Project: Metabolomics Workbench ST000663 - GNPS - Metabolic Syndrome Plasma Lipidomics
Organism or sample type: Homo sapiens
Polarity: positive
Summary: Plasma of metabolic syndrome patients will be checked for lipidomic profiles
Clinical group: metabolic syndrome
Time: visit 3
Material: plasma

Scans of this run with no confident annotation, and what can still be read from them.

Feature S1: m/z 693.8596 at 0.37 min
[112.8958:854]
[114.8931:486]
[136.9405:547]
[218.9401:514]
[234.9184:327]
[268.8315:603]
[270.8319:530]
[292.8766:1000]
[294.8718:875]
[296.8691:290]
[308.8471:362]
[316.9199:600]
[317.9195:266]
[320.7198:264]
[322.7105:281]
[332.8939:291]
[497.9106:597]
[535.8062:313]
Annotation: Reads as inorganic or metal-containing ion.

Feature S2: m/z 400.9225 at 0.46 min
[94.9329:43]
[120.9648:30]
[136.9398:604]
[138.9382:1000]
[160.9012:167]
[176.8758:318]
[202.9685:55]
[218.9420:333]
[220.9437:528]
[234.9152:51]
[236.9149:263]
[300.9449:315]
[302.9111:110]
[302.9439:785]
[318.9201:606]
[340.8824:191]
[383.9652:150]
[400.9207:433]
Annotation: Reads as inorganic or metal-containing ion.

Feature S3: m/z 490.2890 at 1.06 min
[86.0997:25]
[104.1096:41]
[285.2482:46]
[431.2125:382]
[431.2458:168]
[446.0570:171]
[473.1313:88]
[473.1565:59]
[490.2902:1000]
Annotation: The ion is C22H46NNaO7P+.
